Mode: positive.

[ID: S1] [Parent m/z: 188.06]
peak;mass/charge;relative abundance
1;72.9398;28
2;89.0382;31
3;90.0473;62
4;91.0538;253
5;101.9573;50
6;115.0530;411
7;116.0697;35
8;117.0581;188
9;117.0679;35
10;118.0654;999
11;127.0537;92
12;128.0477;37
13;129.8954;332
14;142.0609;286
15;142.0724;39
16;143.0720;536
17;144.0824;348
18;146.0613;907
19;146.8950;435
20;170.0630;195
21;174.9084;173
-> Reads as inorganic or metal-containing ion. This scan alone may not settle the call. Elutes at 241 s.

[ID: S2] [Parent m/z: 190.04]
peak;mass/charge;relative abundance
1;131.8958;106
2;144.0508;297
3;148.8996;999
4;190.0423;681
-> Reads as inorganic or metal-containing ion. This scan alone may not settle the call. Elutes at 241 s.

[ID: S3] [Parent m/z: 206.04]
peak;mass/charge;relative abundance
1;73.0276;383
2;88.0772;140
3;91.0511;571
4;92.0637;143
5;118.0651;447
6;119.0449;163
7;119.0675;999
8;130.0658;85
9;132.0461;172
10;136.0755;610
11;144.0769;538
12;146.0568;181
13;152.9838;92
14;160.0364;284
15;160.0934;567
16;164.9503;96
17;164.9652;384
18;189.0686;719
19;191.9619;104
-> Reads as siloxane background ion. This scan alone may not settle the call. The spectrum may be mixed. Elutes at 242 s.

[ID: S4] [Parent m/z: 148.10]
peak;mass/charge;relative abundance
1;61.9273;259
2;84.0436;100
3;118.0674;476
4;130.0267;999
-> Reads as inorganic or metal-containing ion. This scan alone may not settle the call. Elutes at 242 s.

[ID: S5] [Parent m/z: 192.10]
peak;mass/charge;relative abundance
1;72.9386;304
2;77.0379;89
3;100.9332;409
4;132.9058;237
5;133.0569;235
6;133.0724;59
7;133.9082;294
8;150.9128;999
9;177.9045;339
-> Reads as inorganic or metal-containing ion. This scan alone may not settle the call. Elutes at 242 s.

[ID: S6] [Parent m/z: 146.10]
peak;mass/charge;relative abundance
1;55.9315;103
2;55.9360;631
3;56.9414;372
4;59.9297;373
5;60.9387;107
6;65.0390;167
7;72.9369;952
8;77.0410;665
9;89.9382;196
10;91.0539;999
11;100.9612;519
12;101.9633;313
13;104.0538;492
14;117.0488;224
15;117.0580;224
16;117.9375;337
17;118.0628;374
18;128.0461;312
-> Reads as inorganic or metal-containing ion. This scan alone may not settle the call. Elutes at 242 s.

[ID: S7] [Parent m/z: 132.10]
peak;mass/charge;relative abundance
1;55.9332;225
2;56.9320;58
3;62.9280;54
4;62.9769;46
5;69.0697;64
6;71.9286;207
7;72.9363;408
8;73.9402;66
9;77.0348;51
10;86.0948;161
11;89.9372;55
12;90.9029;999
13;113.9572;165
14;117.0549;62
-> Fragments with one fitting formula: 69.0697 C5H9+. The spectrum may be mixed. Elutes at 242 s.

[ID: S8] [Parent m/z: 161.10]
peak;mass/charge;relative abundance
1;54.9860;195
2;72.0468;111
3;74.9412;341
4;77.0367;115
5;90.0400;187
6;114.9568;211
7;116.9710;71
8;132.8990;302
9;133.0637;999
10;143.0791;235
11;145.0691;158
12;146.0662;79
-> Reads as inorganic or metal-containing ion. This scan alone may not settle the call. Elutes at 242 s.

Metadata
Organism: Mus musculus
MS platform: ABI Sciex 5600 TripleTOF
Treatment: none (chow diet)
Material: serum
Genotype: Ahr heterozygous (Ahr+/-)
Run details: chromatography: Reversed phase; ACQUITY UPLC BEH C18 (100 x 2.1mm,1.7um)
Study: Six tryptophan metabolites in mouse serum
